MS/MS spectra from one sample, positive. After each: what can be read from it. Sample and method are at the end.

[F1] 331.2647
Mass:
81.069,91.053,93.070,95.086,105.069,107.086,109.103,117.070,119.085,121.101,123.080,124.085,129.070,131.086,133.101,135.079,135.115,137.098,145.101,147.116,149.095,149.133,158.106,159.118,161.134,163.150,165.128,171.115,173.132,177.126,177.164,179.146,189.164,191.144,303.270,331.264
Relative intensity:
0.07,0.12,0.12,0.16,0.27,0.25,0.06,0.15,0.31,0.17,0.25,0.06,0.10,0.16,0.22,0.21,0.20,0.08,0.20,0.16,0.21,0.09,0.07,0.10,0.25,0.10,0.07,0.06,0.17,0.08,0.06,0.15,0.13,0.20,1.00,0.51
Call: Ion formula C22H35O2+; adduct and structure open. Confidence 1.00. tR 385 s.
Annotated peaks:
- 81.069 C6H9+
- 93.070 C7H9+
- 95.086 C7H11+
- 105.069 C8H9+
- 107.086 C8H11+
- 117.070 C9H9+
- 119.085 C9H11+
- 121.101 C9H13+
- 123.080 C8H11O+
- 129.070 C10H9+
- 131.086 C10H11+
- 133.101 C10H13+ (loss of C12H22O2)
- 145.101 C11H13+ (loss of C11H22O2)
- 147.116 C11H15+ (loss of C11H20O2)
- 149.095 C10H13O+ (loss of C12H22O)
- 149.133 C11H17+ (loss of C11H18O2)
- 165.128 C11H17O+ (loss of C11H18O)
- 173.132 C13H17+ (loss of C9H18O2)
- 177.126 C12H17O+ (loss of C10H18O)
- 177.164 C13H21+ (loss of C9H14O2)
- 189.164 C14H21+ (loss of C8H14O2)
- 331.264 C22H35O2+ (precursor)

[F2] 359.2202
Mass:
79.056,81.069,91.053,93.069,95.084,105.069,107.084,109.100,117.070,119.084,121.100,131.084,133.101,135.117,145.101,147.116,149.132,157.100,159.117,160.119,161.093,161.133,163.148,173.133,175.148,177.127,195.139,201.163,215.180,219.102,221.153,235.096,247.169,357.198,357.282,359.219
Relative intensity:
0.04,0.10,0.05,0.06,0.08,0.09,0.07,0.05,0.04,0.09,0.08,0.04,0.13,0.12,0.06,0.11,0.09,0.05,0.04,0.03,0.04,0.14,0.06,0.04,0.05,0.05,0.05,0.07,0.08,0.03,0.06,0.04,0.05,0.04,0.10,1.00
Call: Ion formula C20H32NaO4+; adduct and structure open. This scan alone may not settle the call. Confidence 0.97. tR 388 s.
Annotated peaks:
- 81.069 C6H9+
- 93.069 C7H9+
- 105.069 C8H9+
- 109.100 C8H13+
- 117.070 C9H9+
- 119.084 C9H11+
- 121.100 C9H13+
- 131.084 C10H11+
- 133.101 C10H13+
- 135.117 C10H15+
- 145.101 C11H13+
- 147.116 C11H15+
- 149.132 C11H17+
- 159.117 C12H15+
- 161.093 C9H14NaO+ (loss of C11H18O3)
- 161.133 C12H17+ (loss of C8H15NaO4)
- 163.148 C12H19+ (loss of C8H13NaO4)
- 173.133 C13H17+ (loss of C7H15NaO4)
- 175.148 C13H19+ (loss of C7H13NaO4)
- 177.127 C12H17O+ (loss of C8H15NaO3)
- 201.163 C15H21+ (loss of C5H11NaO4)
- 215.180 C16H23+ (loss of C4H9NaO4)
- 221.153 C14H21O2+ (loss of C6H11NaO2)
- 247.169 C16H23O2+ (loss of C4H9NaO2)
- 359.219 C20H32NaO4+ (precursor)

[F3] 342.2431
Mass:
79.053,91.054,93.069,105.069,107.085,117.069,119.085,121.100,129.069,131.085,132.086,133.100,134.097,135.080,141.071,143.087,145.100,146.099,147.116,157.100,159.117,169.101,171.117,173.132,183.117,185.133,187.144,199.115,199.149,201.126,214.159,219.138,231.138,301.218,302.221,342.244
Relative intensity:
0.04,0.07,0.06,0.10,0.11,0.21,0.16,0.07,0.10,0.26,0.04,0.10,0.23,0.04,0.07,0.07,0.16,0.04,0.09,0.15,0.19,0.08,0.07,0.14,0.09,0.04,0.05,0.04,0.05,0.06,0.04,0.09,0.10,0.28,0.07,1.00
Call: Ion formula probably C22H32NO2+. Confidence 0.82. tR 391 s.
Annotated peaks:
- 79.053 C6H7+
- 91.054 C7H7+
- 105.069 C8H9+
- 107.085 C8H11+
- 117.069 C9H9+
- 119.085 C9H11+
- 121.100 C9H13+
- 129.069 C10H9+
- 131.085 C10H11+
- 133.100 C10H13+
- 134.097 C9H12N+
- 135.080 C9H11O+
- 145.100 C11H13+ (loss of C11H19NO2)
- 147.116 C11H15+ (loss of C11H17NO2)
- 157.100 C12H13+ (loss of C10H19NO2)
- 159.117 C12H15+ (loss of C10H17NO2)
- 169.101 C13H13+ (loss of C9H19NO2)
- 171.117 C13H15+ (loss of C9H17NO2)
- 173.132 C13H17+ (loss of C9H15NO2)
- 183.117 C14H15+ (loss of C8H17NO2)
- 199.149 C15H19+ (loss of C7H13NO2)
- 201.126 C14H17O+ (loss of C8H15NO)
- 214.159 C15H20N+ (loss of C7H12O2)
- 219.138 C14H19O2+ (loss of C8H13N)
- 231.138 C15H19O2+ (loss of C7H13N)
- 342.244 C22H32NO2+ (precursor)

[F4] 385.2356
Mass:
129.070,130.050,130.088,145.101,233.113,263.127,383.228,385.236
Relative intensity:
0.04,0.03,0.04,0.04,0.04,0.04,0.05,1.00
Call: Ion formula probably C22H34NaO4+. Confidence 0.65. tR 394 s.
Annotated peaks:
- 129.070 C10H9+
- 145.101 C11H13+
- 233.113 C12H18NaO3+ (loss of C10H16O)
- 263.127 C15H19O4+ (loss of C7H15Na)

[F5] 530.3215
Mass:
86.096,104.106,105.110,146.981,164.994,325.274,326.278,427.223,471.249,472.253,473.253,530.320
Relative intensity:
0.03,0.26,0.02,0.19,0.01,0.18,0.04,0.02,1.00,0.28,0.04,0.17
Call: Tentatively the lipid LPC 17:1 (C25H50NO7P, [M+Na]+). Confidence 0.58. tR 394 s.
Annotated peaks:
- 104.106 C5H14NO+
- 146.981 C2H5NaO4P+
- 325.274 C20H37O3+
- 471.249 C22H41NaO7P+ (loss of C3H9N)
- 530.320 C25H50NNaO7P+ (precursor)

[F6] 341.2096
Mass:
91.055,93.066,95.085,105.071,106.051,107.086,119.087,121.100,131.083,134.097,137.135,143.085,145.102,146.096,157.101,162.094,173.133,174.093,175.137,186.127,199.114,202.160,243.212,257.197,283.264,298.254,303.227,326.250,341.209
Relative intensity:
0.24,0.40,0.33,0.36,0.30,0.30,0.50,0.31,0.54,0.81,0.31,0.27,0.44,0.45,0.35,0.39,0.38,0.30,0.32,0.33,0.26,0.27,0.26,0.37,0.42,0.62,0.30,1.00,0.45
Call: Ion formula probably C20H30NaO3+. Much of the strong signal is not assigned to this ion. tR 405 s.

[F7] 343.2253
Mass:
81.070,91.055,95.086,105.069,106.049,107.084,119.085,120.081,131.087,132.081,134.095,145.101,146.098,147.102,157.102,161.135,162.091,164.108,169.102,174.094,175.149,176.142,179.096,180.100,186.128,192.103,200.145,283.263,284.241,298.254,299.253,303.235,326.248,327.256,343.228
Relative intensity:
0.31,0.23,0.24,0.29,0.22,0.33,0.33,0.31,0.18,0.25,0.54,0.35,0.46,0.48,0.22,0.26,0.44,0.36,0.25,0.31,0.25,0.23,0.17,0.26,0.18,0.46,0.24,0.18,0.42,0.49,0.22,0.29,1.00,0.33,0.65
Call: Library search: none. No confident formula. Small ions: 169.102 C13H13+, 147.102 C7H15O3+, 145.101 C11H13+, 132.081 C9H10N+, 120.081 C8H10N+, 119.085 C9H11+, 95.086 C7H11+, 91.055 C7H7+, 81.070 C6H9+. Commonly read as 120.081 (phenylalanine immonium), 91.055 (benzyl or tropylium), though other structures fit. tR 407 s.

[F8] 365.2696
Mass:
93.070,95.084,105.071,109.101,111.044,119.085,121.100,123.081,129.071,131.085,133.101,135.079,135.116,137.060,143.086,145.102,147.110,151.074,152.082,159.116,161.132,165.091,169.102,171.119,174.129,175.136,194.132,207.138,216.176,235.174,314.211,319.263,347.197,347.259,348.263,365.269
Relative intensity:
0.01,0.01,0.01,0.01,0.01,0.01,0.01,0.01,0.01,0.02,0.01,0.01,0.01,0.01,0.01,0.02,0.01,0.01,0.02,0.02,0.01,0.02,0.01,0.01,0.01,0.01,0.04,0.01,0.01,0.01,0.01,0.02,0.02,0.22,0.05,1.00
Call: Ion formula probably C22H37O4+. This scan alone may not settle the call. tR 411 s.

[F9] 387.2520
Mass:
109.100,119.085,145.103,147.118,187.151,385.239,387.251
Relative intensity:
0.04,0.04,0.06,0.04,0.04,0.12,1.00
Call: Ion formula probably C22H36NaO4+. This scan alone may not settle the call. tR 412 s.

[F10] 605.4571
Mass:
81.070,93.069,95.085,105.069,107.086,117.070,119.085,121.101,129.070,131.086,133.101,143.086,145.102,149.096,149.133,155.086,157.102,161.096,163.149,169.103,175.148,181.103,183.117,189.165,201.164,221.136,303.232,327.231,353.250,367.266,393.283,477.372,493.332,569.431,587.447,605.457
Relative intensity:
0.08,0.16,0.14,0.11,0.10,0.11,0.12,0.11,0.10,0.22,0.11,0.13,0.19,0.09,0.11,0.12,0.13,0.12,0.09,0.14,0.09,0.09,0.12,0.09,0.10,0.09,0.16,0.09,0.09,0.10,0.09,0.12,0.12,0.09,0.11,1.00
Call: Ion formula probably C40H61O4+. Confidence 0.88. tR 414 s.
Annotated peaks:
- 81.070 C6H9+
- 93.069 C7H9+
- 95.085 C7H11+
- 105.069 C8H9+
- 107.086 C8H11+
- 117.070 C9H9+
- 119.085 C9H11+
- 121.101 C9H13+
- 129.070 C10H9+
- 131.086 C10H11+
- 133.101 C10H13+
- 143.086 C11H11+
- 149.096 C10H13O+
- 149.133 C11H17+
- 155.086 C12H11+
- 161.096 C11H13O+
- 163.149 C12H19+
- 175.148 C13H19+
- 183.117 C14H15+
- 201.164 C15H21+
- 303.232 C20H31O2+
- 327.231 C22H31O2+
- 477.372 C33H49O2+ (loss of C7H12O2)
- 493.332 C32H45O4+ (loss of C8H16)
- 569.431 C40H57O2+ (loss of 2 H2O)
- 587.447 C40H59O3+ (loss of H2O)
- 605.457 C40H61O4+ (precursor)

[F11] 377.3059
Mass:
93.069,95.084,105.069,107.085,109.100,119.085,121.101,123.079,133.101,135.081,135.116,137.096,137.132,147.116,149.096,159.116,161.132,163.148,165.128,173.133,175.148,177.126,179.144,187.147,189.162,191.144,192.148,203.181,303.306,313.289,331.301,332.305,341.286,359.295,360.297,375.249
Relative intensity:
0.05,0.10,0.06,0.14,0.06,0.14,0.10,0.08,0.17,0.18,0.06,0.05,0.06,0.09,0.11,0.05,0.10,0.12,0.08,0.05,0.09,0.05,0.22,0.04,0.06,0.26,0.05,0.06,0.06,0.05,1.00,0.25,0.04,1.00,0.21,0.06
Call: Ion C24H41O3+, likely [M+H]+ of C24H40O3; structure open. Confidence 0.71. tR 421 s.
Possible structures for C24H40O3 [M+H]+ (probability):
- CCCCCc1oc(C=CCCCCCCCCCCC(=O)O)c(C)c1C (in silico) 12%
- other 88%
Annotated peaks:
- 93.069 C7H9+
- 95.084 C7H11+
- 105.069 C8H9+
- 107.085 C8H11+
- 119.085 C9H11+
- 121.101 C9H13+
- 123.079 C8H11O+
- 133.101 C10H13+
- 135.081 C9H11O+
- 135.116 C10H15+
- 137.096 C9H13O+
- 137.132 C10H17+
- 147.116 C11H15+
- 149.096 C10H13O+
- 159.116 C12H15+
- 161.132 C12H17+
- 163.148 C12H19+
- 165.128 C11H17O+
- 175.148 C13H19+
- 177.126 C12H17O+
- 179.144 C12H19O+ (loss of C12H22O2)
- 187.147 C14H19+ (loss of C10H22O3)
- 189.162 C14H21+ (loss of C10H20O3)
- 313.289 C23H37+ (loss of CH2O2 + H2O)
- 359.295 C24H39O2+ (loss of H2O)

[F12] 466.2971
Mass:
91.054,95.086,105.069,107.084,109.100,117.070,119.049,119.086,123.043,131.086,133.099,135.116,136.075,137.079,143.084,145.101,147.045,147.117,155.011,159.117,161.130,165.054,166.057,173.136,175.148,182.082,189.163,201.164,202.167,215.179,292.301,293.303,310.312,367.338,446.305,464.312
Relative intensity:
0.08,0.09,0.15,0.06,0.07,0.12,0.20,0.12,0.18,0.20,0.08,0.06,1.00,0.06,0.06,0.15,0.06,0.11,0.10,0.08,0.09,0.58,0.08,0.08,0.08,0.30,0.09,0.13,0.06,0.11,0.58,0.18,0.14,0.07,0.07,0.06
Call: Likely the lipid FA 20:5 amide of tyrosine (C29H39NO4, [M+H]+). Confidence 0.73. tR 424 s.
Annotated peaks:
- 91.054 C7H7+
- 95.086 C7H11+
- 105.069 C8H9+
- 109.100 C8H13+
- 117.070 C9H9+
- 119.049 C8H7O+
- 119.086 C9H11+
- 123.043 C7H7O2+
- 131.086 C10H11+
- 135.116 C10H15+
- 136.075 C8H10NO+
- 145.101 C11H13+
- 147.117 C11H15+
- 159.117 C12H15+
- 165.054 C9H9O3+
- 175.148 C13H19+
- 189.163 C14H21+
- 201.164 C15H21+
- 215.179 C16H23+

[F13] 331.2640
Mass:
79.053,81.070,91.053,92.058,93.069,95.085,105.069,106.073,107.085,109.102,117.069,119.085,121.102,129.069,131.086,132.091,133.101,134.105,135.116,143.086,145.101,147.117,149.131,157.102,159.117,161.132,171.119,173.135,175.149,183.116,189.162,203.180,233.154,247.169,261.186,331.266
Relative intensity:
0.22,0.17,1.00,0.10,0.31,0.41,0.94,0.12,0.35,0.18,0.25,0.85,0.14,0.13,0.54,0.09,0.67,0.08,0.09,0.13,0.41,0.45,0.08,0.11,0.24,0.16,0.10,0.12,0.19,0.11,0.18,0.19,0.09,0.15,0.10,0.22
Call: Ion C22H35O2+, likely [M+H]+ of C22H34O2; structure open. Class: Fatty Acyls. Confidence 0.80. tR 438 s.
Annotated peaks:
- 79.053 C6H7+
- 81.070 C6H9+
- 91.053 C7H7+
- 93.069 C7H9+
- 95.085 C7H11+
- 105.069 C8H9+
- 107.085 C8H11+
- 117.069 C9H9+
- 119.085 C9H11+
- 121.102 C9H13+
- 129.069 C10H9+
- 131.086 C10H11+
- 133.101 C10H13+ (loss of C12H22O2)
- 135.116 C10H15+ (loss of C12H20O2)
- 145.101 C11H13+ (loss of C11H22O2)
- 147.117 C11H15+ (loss of C11H20O2)
- 159.117 C12H15+ (loss of C10H20O2)
- 161.132 C12H17+ (loss of C10H18O2)
- 175.149 C13H19+ (loss of C9H16O2)
- 233.154 C15H21O2+ (loss of C7H14)
- 247.169 C16H23O2+ (loss of C6H12)
- 331.266 C22H35O2+ (precursor)

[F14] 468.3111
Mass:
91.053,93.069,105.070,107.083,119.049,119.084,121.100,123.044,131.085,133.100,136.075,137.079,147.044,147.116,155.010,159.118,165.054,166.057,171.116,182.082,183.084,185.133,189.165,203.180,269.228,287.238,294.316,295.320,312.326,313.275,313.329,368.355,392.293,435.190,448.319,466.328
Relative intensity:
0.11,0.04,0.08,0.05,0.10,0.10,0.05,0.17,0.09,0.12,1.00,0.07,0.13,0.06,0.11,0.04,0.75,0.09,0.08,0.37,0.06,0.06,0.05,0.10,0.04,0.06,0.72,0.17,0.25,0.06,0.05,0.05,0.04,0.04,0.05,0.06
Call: Tentatively the lipid FA 20:4 amide of tyrosine (C29H41NO4, [M+H]+). Confidence 0.67. tR 440 s.
Annotated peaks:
- 93.069 C7H9+
- 105.070 C8H9+
- 119.049 C8H7O+
- 121.100 C9H13+
- 123.044 C7H7O2+
- 131.085 C10H11+
- 133.100 C10H13+
- 136.075 C8H10NO+
- 147.044 C9H7O2+
- 147.116 C11H15+
- 165.054 C9H9O3+
- 171.116 C13H15+
- 182.082 C9H12NO3+
- 203.180 C15H23+
- 287.238 C20H31O+ (loss of C9H11NO3)
- 392.293 C27H38NO+ (loss of C2H4O3)

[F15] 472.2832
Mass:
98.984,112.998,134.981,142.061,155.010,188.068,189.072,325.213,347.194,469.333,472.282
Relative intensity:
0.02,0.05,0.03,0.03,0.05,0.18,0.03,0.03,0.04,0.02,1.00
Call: Tentatively the lipid FA 20:5 amide of phenylalanine (C29H39NO3, [M+Na]+). Another ion of the same compound would help confirm this. Confidence 0.64. tR 463 s.
Annotated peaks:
- 188.068 C9H11NNaO2+
- 325.213 C20H30NaO2+ (loss of C9H9NO)
- 472.282 C29H39NNaO3+ (precursor)

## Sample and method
Species: Kyphosus vaigiensis
Instrument: maXis
Preparation in this study: Gut section extracts analysed by untargeted LC-MS/MS on a maXis qTOF instrument; extraction blanks included.
Treatment: Gracilaria diet
Setting: farmed
Material: gut (foregut or midgut)
Title: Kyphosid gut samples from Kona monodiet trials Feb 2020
